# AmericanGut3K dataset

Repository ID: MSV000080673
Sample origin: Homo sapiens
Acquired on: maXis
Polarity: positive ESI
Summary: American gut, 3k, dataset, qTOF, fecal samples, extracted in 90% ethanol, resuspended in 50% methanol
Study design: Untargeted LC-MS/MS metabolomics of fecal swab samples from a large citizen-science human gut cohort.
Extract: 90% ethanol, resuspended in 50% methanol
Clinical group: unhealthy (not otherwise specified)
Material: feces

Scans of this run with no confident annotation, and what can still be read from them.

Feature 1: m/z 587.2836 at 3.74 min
above 50% of base peak	343.1650 [C19H23N2O4+]
5-20%	344.1679, 587.2885 [precursor]
below 5%	164.0701, 211.1231 [C14H15N2+], 464.2155, 465.2257
Result: Likely formula C33H38N4O6 ([M+H]+, ion C33H39N4O6+). Likely class: Tetrapyrroles and derivatives. Confidence 0.79.
Structure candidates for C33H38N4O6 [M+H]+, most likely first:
  C=CC1=C(C)C(Cc2[nH]c(C=C3N=C(CC4NC(=O)C(C)=C4C=C)C(C)=C3CCC(=O)O)c(CCC(=O)O)c2C)NC1=O (in silico): 0.12
  other: 0.88

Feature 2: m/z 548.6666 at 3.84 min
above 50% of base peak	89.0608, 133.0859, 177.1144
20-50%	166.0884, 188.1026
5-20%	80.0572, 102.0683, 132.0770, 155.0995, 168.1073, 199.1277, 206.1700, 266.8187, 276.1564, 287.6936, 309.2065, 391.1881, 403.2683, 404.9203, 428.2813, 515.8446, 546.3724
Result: Small ions: 133.0859 C6H13O3+. Often a marker: 133.0859 (polyethylene glycol unit); isomers are possible. No formula scored well. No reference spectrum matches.

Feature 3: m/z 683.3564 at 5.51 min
above 50% of base peak	357.1465, 371.1631 [C25H23O3+]
20-50%	372.1740, 681.2999
5-20%	131.0769, 159.0793 [C11H11O+], 228.1141 [C15H16O2+•], 233.1586, 264.1135 [C18H16O2+•], 303.2272, 337.2689, 347.0333, 358.1468, 359.1532, 360.1500 [C27H20O+•], 373.1571, 375.1759 [C19H28NaO6+], 507.2921, 547.6234, 617.2600, 678.9795, 680.4479
Result: Tentative composition C40H52NaO8+. This ion alone may not settle the call. Confidence 0.60.

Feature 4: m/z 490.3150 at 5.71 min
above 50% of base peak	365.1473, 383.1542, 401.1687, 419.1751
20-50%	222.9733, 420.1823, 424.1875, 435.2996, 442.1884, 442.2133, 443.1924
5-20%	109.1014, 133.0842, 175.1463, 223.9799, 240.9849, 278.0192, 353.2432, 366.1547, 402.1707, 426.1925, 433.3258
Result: Tentative composition C28H44NO6+. A better scan would help confirm this. Much of the strong signal is not assigned to this ion.

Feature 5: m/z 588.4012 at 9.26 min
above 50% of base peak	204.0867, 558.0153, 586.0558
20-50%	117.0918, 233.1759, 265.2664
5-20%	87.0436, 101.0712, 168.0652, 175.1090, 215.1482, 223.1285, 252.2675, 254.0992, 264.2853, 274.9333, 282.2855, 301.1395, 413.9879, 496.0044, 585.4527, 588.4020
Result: Small ions: 168.0652 C8H10NO3+, 101.0712 C4H9N2O+, 87.0436 C4H7O2+. No formula scored well. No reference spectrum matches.
